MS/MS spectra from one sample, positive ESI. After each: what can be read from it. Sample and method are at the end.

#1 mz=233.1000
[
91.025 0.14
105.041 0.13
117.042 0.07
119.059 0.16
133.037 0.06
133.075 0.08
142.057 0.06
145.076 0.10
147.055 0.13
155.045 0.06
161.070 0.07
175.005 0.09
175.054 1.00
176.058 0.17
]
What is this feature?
By mass alone: 133.075 C8H9N2+. RT 3.1 min.

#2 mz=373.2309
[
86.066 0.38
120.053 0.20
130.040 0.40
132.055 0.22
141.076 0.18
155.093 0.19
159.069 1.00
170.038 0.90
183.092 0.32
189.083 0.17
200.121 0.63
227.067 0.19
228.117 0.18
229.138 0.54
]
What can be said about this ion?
By mass alone: 132.055 C7H6N3+, 130.040 C7H4N3+. RT 3.1 min.

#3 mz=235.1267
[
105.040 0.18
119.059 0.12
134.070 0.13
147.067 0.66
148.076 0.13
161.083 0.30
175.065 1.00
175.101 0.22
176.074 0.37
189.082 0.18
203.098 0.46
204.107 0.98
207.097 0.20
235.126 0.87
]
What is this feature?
Unknown. RT 3.4 min.

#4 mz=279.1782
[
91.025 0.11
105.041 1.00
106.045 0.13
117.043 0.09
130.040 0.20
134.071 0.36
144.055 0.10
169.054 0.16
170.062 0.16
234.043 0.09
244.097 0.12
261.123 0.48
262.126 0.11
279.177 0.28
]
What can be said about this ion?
No confident match or formula. RT 3.3 min.

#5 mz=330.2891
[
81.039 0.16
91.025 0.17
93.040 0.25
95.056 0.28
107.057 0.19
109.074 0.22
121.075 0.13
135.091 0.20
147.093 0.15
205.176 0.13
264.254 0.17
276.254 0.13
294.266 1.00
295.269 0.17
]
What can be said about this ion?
Mass differences fit 2 H2O to 294.266. By mass alone: 135.091 C8H11N2+. RT 4.3 min.

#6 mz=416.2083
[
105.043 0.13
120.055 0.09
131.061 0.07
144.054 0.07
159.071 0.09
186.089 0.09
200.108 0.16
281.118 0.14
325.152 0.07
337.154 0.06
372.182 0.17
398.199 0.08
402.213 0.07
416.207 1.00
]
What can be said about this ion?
By mass alone: 120.055 C6H6N3+. RT 3.3 min.

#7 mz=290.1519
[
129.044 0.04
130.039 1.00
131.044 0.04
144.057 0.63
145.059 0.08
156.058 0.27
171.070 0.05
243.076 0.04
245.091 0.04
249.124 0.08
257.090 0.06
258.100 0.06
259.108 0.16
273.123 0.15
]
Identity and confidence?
Candidate ion formulas, none certain: C15H20N3O3+, score 0.61. Top candidate: [M+H]+ of C15H19N3O3. Under C15H20N3O3+: main product ions: 273.123 C15H17N2O3+, 259.108 C14H15N2O3+, 249.124 C13H17N2O3+, 245.091 C13H13N2O3+, 130.039 C7H4N3+. RT 3.4 min.

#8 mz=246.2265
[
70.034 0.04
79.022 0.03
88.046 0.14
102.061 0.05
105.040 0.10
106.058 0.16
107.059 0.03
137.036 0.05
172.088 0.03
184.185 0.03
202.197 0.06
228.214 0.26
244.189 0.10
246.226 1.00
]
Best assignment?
Mass differences fit H2O to 228.214. RT 3.7 min.

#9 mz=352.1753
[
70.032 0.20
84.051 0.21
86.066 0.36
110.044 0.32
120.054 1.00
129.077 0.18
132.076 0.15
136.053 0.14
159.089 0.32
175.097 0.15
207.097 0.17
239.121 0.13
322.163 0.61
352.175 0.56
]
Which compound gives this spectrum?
Mass differences fit CH2O to 322.163. RT 2.6 min.

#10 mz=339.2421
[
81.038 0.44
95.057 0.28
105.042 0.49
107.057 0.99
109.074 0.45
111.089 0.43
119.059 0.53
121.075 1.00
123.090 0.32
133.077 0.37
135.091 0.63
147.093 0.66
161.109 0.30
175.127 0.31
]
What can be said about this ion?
By mass alone: 135.091 C8H11N2+, 121.075 C7H9N2+. RT 4.0 min.

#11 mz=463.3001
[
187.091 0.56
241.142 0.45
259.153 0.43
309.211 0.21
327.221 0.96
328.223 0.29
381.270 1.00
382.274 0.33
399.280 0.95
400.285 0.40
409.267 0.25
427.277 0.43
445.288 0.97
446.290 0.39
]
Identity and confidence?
Mass differences fit H2O to 445.288, 2 H2O to 427.277, 3 H2O to 409.267. RT 3.4 min.

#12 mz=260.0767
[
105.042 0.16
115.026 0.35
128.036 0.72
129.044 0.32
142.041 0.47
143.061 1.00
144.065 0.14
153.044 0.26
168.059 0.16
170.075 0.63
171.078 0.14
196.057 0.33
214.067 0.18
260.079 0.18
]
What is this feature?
By mass alone: 129.044 C8H5N2+. RT 3.2 min.

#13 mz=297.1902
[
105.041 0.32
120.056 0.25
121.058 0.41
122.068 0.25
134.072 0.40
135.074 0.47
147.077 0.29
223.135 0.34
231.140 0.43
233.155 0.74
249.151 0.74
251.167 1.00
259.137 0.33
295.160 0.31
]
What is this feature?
By mass alone: 147.077 C5H11N2O3+, 120.056 C6H6N3+. RT 3.1 min.

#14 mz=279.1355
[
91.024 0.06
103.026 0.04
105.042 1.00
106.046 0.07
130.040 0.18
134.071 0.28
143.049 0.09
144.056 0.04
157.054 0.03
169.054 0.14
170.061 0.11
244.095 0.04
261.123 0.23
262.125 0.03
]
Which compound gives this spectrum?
Mass differences fit H2O to 261.123. By mass alone: 134.071 C7H8N3+, 130.040 C7H4N3+. RT 3.3 min.

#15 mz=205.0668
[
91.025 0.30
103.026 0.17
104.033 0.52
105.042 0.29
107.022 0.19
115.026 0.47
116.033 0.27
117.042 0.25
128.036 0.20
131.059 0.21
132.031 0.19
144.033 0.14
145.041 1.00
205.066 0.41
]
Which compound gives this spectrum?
No annotation. RT 3.3 min.

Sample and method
Source given for the study: Several mushrooms species
Acquired on: impact HD
Extract: methanol
Material: mushroom fruiting body tissue
Setting: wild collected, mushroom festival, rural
Study: Mount Pisgah Mushrooms 2019 Samples
Keywords: Mushrooms, Mount Pisgah
MassIVE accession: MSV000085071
